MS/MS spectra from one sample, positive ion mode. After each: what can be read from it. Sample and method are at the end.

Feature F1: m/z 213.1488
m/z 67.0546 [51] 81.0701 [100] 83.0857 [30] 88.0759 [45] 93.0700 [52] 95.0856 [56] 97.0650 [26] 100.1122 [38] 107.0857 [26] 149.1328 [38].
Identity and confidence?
Losses from the precursor: CH2O2 + H2O to 149.1328. Small ions: 149.1328 C11H17+, 107.0857 C8H11+, 97.0650 C6H9O+, 95.0856 C7H11+, 93.0700 C7H9+, 83.0857 C6H11+, 81.0701 C6H9+, 67.0546 C5H7+. It comes off at 3.9 min.

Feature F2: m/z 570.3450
m/z 95.0857 [12](C7H11+) 136.0762 [37](C8H10NO+) 159.1175 [11](C12H15+) 165.0550 [23](C9H9O3+) 182.0815 [41](C9H12NO3+) 227.1433 [11](C16H19O+) 335.2373 [22](C24H31O+) 337.2524 [16](C24H33O+) 355.2635 [100](C24H35O2+) 373.2738 [29](C24H37O3+).
Annotation?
C33H48NO7+; most likely C33H47NO7 as [M+H]+. No structure assigned. This scan alone may not settle the call. Confidence 0.72. It comes off at 3.9 min.

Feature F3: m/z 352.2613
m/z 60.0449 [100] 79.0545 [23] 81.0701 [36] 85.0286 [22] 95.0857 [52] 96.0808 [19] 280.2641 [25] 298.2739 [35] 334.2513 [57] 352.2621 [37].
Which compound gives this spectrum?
Losses from the precursor: H2O to 334.2513. Small ions: 96.0808 C6H10N+, 95.0857 C7H11+, 85.0286 C4H5O2+, 81.0701 C6H9+, 79.0545 C6H7+, 60.0449 C2H6NO+. Candidate ion formulas, none certain: C17H39NO4P+, score 0.30. It comes off at 4.3 min.

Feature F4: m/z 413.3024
m/z 62.0605 [37](C2H8NO+) 80.9481 [11] 85.0285 [41](C4H5O2+) 90.9770 [23] 107.0859 [7](C8H11+) 116.0347 [19](C4H6NO3+) 119.0861 [50](C9H11+) 145.0612 [100](C5H9N2O3+) 395.2892 [7] 413.3026 [9](precursor).
What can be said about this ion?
Tentative composition C22H41N2O5+. Another ion of the same compound would help confirm this. Confidence 0.51. It comes off at 5.4 min.

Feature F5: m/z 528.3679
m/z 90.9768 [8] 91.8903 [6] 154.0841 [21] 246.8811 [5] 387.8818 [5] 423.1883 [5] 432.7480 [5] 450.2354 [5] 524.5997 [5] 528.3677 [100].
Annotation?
Tentative composition C30H51NNaO5+. Another ion of the same compound would help confirm this. It comes off at 5.0 min.

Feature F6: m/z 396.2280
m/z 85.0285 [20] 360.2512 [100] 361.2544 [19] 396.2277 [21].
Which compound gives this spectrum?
Losses from the precursor: HCl to 360.2512. Small ions: 85.0285 C4H5O2+. It comes off at 5.2 min.

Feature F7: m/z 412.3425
m/z 60.0814 [13](C3H10N+) 62.0606 [13](C2H8NO+) 81.0702 [7](C6H9+) 82.9454 [7] 84.0810 [7](C5H10N+) 85.0286 [100](C4H5O2+) 90.9767 [8] 277.0140 [7] 320.2600 [10] 412.3422 [43](precursor).
What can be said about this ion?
Tentative composition C24H46NO4+. Class: Fatty Acyls. Confidence 0.84. It comes off at 5.2 min.

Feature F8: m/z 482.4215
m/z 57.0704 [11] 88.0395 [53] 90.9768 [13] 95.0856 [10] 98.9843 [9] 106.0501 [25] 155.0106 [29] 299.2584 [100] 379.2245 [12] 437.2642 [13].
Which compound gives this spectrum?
Candidate ion formulas, none certain: C29H56NO4+, score 0.51. If C29H56NO4+: peaks explained: 299.2584 C18H35O3+, 106.0501 C3H8NO3+, 95.0856 C7H11+, 88.0395 C3H6NO2+, 57.0704 C4H9+. It comes off at 5.0 min.

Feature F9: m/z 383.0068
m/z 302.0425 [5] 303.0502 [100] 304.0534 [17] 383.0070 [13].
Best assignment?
Losses from the precursor: SO3 to 303.0502. Candidate ion formulas, none certain: C15H11O10S+, score 0.29. It comes off at 3.4 min.

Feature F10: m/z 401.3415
m/z 81.0701 [60](C6H9+) 95.0856 [63](C7H11+) 106.0500 [47] 109.1015 [50](C8H13+) 135.1173 [50](C10H15+) 145.0611 [74] 161.1327 [37](C12H17+) 201.1644 [39](C15H21+) 215.1796 [42](C16H23+) 401.3418 [100](precursor).
What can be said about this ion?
Composition C27H45O2+; not identified further. Confidence 0.99. It comes off at 4.9 min.

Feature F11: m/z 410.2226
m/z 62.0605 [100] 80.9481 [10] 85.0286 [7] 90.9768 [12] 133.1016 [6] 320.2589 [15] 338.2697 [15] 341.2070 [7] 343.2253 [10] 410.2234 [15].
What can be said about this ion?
Small ions: 133.1016 C10H13+, 85.0286 C4H5O2+, 62.0605 C2H8NO+. It comes off at 5.3 min.

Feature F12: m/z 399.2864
m/z 85.0286 [100](C4H5O2+) 101.0599 [16](C5H9O2+) 109.1014 [15](C8H13+) 111.0443 [16](C6H7O2+) 116.0345 [19](C4H6NO3+) 145.0612 [90](C5H9N2O3+) 296.2950 [35](C19H38NO+) 381.2762 [16](C21H37N2O4+ loss of H2O) 383.2950 [20] 383.3311 [17].
What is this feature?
Tentative composition C21H39N2O5+. Another ion of the same compound would help confirm this. Confidence 0.59. It comes off at 5.2 min.

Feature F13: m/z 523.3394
m/z 87.0554 [29](C3H7N2O+) 91.8897 [13] 133.0611 [100](C4H9N2O3+) 209.1329 [15](C16H17+) 227.1434 [22](C16H19O+) 319.2422 [26] 320.2458 [11] 337.2527 [50] 338.2561 [16] 469.3067 [31](C28H41N2O4+ loss of 3 H2O).
Identity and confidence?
[M+H]+ of C28H46N2O7; probably Asn-CA, CC(CCC(=O)NC(CC(N)=O)C(=O)O)C1CCC2C3C(O)CC4CC(O)CCC4(C)C3CC(O)C12C or a near isomer. Confidence 0.75. It comes off at 3.7 min.
Ranked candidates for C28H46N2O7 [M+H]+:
Asn-CA, CC(CCC(=O)NC(CC(N)=O)C(=O)O)C1CCC2C3C(O)CC4CC(O)CCC4(C)C3CC(O)C12C, p=0.13
not listed, p=0.87

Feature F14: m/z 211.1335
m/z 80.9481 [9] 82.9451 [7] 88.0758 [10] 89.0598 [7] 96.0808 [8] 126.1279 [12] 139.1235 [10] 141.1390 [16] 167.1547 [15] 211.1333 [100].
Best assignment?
Small ions: 141.1390 C8H17N2+, 139.1235 C8H15N2+, 89.0598 C4H9O2+, 88.0758 C4H10NO+. It comes off at 4.7 min.

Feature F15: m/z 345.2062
m/z 81.0701 [15](C6H9+) 90.9766 [16] 119.0858 [21](C9H11+) 193.1229 [37](C12H17O2+) 209.0450 [49] 299.2008 [72](C20H27O2+ loss of CH2O2) 300.2048 [16] 327.1958 [100](C21H27O3+ loss of H2O) 328.1987 [20] 345.2065 [70](precursor).
What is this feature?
[M+H]+ of C21H28O4; probably 11-Nor-9-carboxy-.DELTA.9-THC, CCCCCc1cc(O)c2c(c1)OC(C)(C)C1CCC(C(=O)O)=CC21 or a near isomer. Confidence 0.80. It comes off at 5.5 min.
Ranked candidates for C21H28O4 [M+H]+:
11-Nor-9-carboxy-.DELTA.9-THC, CCCCCc1cc(O)c2c(c1)OC(C)(C)C1CCC(C(=O)O)=CC21, p=0.44
C=C(C)C1CCC(C(=O)O)=CC1c1c(O)cc(CCCCC)cc1O, p=0.05
not listed, p=0.51

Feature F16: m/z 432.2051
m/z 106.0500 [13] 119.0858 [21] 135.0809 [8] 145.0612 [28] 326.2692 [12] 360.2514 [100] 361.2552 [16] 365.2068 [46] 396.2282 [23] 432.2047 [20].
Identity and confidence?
Losses from the precursor: HCl to 396.2282. Small ions: 145.0612 C5H9N2O3+, 135.0809 C9H11O+, 119.0858 C9H11+, 106.0500 C3H8NO3+. It comes off at 5.4 min.

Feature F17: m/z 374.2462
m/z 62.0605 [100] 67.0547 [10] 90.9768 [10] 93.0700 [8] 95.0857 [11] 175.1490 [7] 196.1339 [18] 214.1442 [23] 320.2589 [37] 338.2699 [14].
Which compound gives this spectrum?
Losses from the precursor: HCl to 338.2699. Small ions: 95.0857 C7H11+, 93.0700 C7H9+, 67.0547 C5H7+, 62.0605 C2H8NO+. It comes off at 5.2 min.

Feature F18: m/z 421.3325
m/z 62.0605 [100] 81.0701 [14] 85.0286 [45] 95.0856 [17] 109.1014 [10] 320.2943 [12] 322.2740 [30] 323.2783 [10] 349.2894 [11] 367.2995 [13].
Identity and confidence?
Small ions: 109.1014 C8H13+, 95.0856 C7H11+, 85.0286 C4H5O2+, 81.0701 C6H9+, 62.0605 C2H8NO+. It comes off at 5.0 min.

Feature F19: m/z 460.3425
m/z 69.0703 [5](C5H9+) 81.0701 [9](C6H9+) 85.0286 [8](C4H5O2+) 96.0808 [7](C6H10N+) 124.1124 [100](C8H14N+) 125.1158 [5] 142.1230 [13](C8H16NO+) 238.1439 [4](C13H20NO3+) 443.2378 [5] 460.3434 [14](precursor).
What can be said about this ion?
Tentative composition C28H46NO4+. Another ion of the same compound would help confirm this. Confidence 0.81. It comes off at 3.9 min.

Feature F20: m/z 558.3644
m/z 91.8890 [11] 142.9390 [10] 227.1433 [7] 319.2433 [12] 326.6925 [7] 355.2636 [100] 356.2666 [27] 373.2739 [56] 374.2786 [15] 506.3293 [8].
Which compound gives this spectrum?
Composition C29H52NO9+; not identified further. This scan alone may not settle the call. Much of the strong signal is not assigned to this ion. It comes off at 4.1 min.

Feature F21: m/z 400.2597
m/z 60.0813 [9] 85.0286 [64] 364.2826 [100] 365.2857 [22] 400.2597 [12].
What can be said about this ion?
Losses from the precursor: HCl to 364.2826. Small ions: 85.0286 C4H5O2+, 60.0813 C3H10N+. It comes off at 5.4 min.

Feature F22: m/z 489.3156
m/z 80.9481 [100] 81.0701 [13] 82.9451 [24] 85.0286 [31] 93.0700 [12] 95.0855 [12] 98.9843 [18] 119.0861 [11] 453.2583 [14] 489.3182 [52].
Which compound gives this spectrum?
Small ions: 119.0861 C9H11+, 95.0855 C7H11+, 93.0700 C7H9+, 85.0286 C4H5O2+, 81.0701 C6H9+. It comes off at 4.3 min.

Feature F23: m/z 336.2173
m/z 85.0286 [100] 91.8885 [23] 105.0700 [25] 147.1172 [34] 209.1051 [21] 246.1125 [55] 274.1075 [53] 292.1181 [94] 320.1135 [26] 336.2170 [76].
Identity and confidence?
C19H30NO4+; most likely C19H29NO4 as [M+H]+. No structure assigned. It comes off at 3.5 min.

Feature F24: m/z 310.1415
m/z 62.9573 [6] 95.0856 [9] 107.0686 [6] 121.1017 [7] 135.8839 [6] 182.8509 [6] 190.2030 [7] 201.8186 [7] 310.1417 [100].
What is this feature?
Composition C17H21NNaO3+; not identified further. Another ion of the same compound would help confirm this. It comes off at 4.0 min.

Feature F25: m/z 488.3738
m/z 86.0966 [78](C5H12N+) 132.1023 [100](C6H14NO2+) 161.1326 [11](C12H17+) 201.1644 [12](C15H21+) 214.1442 [10](C11H20NO3+) 215.1795 [9](C16H23+) 321.2579 [14] 339.2684 [19](C24H35O+) 470.3633 [33](C30H48NO3+ loss of H2O) 471.3669 [10].
What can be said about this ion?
[M+H-H2O]+ of C30H51NO5; a weak lead is leucinodeoxycholic acid, CC(C)CC(NC(=O)CCC(C)C1CCC2C3CCC4CC(O)CCC4(C)C3CC(O)C12C)C(=O)O or something close to it. Confidence 0.51. It comes off at 5.0 min.

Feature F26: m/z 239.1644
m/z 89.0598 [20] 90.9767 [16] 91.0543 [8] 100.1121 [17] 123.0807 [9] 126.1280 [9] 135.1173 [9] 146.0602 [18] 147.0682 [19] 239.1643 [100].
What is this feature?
Tentative composition C14H23O3+. It comes off at 5.5 min.

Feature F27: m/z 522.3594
m/z 81.0701 [8](C6H9+) 91.8896 [9] 107.0856 [10](C8H11+) 120.0811 [71](C8H10N+) 133.1016 [11](C10H13+) 166.0866 [100](C9H12NO2+) 198.9749 [48] 306.2787 [15] 321.2582 [8](C24H33+) 504.3479 [8](C33H46NO3+ loss of H2O).
What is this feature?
Tentative composition C33H48NO4+. Confidence 0.76. It comes off at 5.1 min.

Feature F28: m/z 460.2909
m/z 84.0445 [60](C4H6NO+) 102.0552 [11](C4H8NO2+) 130.0503 [100](C5H8NO3+) 148.0611 [29](C5H10NO4+) 277.2173 [21](C18H29O2+) 292.1172 [9] 295.2274 [14](C18H31O3+) 379.2220 [10] 412.7669 [9] 444.3122 [18].
What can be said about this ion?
C23H42NO8+; most likely C23H41NO8 as [M+H]+. No structure assigned. Class: Carboxylic acids and derivatives. Confidence 0.85. It comes off at 3.5 min.
Ranked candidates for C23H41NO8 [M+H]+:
O=C(O)CCCCCCCC(O)CCCCCCCCC(=O)NC(CCC(=O)O)C(=O)O (in silico), p=0.13
CCCCCCCCC1OOC(CCCCCCCC(=O)NC(CCC(=O)O)C(=O)O)O1 (in silico), p=0.03
not listed, p=0.84

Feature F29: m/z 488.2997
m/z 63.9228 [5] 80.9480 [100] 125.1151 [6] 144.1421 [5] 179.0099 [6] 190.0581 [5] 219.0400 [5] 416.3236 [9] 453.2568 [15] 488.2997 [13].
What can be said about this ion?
Tentative composition C26H43NNaO6+. This scan alone may not settle the call. Much of the strong signal is not assigned to this ion. It comes off at 3.9 min.

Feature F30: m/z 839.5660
m/z 91.8897 [10] 116.1541 [6] 137.9503 [5] 149.8947 [5] 342.2740 [6] 431.2771 [100](C24H40NaO5+) 432.2814 [24] 521.3282 [6] 545.7799 [6] 723.5115 [6].
Identity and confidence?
Tentative composition C48H80NaO10+. Another ion of the same compound would help confirm this. Confidence 0.56. It comes off at 4.4 min.

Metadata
Source: Homo sapiens
MS platform: Q Exactive
Study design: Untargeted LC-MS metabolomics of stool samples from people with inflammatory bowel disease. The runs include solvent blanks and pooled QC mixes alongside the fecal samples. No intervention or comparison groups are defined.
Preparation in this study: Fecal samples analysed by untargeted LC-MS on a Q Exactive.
Material: feces
Clinical group: inflammatory bowel disease
Project: IBD Stool Samples Metabolomics
Accession: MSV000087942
